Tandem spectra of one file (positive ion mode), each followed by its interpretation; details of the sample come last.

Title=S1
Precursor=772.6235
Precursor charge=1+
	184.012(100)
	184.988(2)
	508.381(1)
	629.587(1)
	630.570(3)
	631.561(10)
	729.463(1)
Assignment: Best ion formula, uncertain: C44H87NO7P+. A better scan would help confirm this. RT 22.0 min.

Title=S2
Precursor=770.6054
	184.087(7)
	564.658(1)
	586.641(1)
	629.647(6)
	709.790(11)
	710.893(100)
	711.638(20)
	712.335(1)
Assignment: Best ion formula, uncertain: C44H85NO7P+. A better scan would help confirm this. Some main peaks are unassigned, so the spectrum may be mixed. RT 21.8 min.

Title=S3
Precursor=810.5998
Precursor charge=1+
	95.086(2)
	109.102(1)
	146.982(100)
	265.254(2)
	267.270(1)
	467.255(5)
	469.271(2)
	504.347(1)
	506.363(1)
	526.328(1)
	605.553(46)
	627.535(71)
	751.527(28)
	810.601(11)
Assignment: Best ion formula, uncertain: C44H86NNaO8P+. A better scan would help confirm this. Confidence 0.82. RT 22.3 min.
Peak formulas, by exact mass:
  146.982: C2H5NaO4P+
  467.255: C23H41NaO6P+
  751.527: C41H77NaO8P+ loss of C3H9N
  810.601: C44H86NNaO8P+ (precursor)

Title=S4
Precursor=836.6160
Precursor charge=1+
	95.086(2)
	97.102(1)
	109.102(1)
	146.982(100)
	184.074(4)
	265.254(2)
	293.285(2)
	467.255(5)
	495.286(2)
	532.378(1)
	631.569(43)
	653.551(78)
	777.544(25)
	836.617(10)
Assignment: Ion C46H88NNaO8P+, likely [M+Na]+ of C46H88NO8P; structure open. Likely class: Glycerophospholipids. A better scan would help confirm this. Confidence 0.82. RT 22.3 min.
Peak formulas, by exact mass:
  146.982: C2H5NaO4P+
  467.255: C23H41NaO6P+
  777.544: C43H79NaO8P+ loss of C3H9N
  836.617: C46H88NNaO8P+ (precursor)

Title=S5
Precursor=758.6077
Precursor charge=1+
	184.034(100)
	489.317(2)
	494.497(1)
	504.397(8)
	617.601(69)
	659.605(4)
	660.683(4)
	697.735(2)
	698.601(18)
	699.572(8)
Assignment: Best ion formula, uncertain: C43H85NO7P+. A better scan would help confirm this. Some main peaks are unassigned, so the spectrum may be mixed. RT 22.1 min.

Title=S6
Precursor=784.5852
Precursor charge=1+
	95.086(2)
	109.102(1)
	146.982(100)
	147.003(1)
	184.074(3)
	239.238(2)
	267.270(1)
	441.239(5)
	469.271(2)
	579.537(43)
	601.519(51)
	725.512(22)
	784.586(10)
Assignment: Best ion formula, uncertain: C42H84NNaO8P+. Likely class: Glycerophospholipids. Confidence 0.63. RT 22.1 min.
Peak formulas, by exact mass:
  146.982: C2H5NaO4P+
  441.239: C21H39NaO6P+
  579.537: C37H71O4+
  725.512: C39H75NaO8P+ loss of C3H9N
  784.586: C42H84NNaO8P+ (precursor)

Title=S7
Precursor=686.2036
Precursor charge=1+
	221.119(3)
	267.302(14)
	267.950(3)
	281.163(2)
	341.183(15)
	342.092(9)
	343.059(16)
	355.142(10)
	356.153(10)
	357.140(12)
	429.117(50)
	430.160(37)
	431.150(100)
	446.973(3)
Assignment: Reads as siloxane background ion. A better scan would help confirm this. Confidence 0.93. RT 22.0 min.

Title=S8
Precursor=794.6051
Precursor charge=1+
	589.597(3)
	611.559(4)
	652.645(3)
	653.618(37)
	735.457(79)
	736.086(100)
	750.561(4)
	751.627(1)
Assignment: Composition C44H86NNaO7P+; not identified further. A better scan would help confirm this. Some main peaks are unassigned, so the spectrum may be mixed. RT 21.9 min.

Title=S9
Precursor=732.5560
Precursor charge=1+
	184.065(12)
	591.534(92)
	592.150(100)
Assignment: Best ion formula, uncertain: C40H79NO8P+. RT 21.8 min.

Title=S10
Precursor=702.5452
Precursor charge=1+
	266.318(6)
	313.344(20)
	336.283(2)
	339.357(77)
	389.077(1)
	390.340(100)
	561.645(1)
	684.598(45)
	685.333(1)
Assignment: Best ion formula, uncertain: C39H77NO7P+. A better scan would help confirm this. Some main peaks are unassigned, so the spectrum may be mixed. RT 21.8 min.

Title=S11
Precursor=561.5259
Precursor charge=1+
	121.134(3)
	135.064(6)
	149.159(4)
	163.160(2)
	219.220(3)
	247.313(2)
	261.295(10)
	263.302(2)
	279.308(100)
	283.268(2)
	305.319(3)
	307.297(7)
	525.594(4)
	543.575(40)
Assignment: Best ion formula, uncertain: C37H69O3+. A better scan would help confirm this. Some main peaks are unassigned, so the spectrum may be mixed. RT 22.0 min.

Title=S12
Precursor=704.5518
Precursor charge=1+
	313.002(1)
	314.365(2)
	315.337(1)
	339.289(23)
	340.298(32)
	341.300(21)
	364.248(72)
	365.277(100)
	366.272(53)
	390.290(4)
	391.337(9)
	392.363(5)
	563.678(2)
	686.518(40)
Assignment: Best ion formula, uncertain: C39H77NO7P+. What was isolated is the M+2 isotope of that ion. RT 21.9 min.

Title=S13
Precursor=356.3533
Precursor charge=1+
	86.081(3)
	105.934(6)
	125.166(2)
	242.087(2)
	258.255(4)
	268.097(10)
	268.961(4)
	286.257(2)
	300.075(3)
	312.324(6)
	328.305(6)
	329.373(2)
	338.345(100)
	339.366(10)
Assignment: Best ion formula, uncertain: C22H46NO2+. A better scan would help confirm this. RT 22.0 min.

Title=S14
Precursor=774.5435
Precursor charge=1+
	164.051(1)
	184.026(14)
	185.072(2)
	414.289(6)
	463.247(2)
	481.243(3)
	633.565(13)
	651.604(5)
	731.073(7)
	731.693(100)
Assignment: Best ion formula, uncertain: C43H78NNaO7P+. A better scan would help confirm this. Some main peaks are unassigned, so the spectrum may be mixed. RT 22.1 min.

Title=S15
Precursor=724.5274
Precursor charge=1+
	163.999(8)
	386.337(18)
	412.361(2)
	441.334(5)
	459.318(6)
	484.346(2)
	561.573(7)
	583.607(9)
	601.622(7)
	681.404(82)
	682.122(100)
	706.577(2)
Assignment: Composition C39H76NNaO7P+; not identified further. A better scan would help confirm this. Some main peaks are unassigned, so the spectrum may be mixed. RT 21.9 min.

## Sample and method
Organism: Homo sapiens
Instrument: LTQ Orbitrap Velos
Study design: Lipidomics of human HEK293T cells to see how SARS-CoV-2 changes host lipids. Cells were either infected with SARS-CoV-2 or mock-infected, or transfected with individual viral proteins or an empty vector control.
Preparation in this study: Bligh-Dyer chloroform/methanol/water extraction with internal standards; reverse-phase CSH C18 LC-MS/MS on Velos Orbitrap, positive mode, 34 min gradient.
Strain: HEK293T
Material: cells
Treatment: empty vector control (PLVX)
Time: 48 h
Project: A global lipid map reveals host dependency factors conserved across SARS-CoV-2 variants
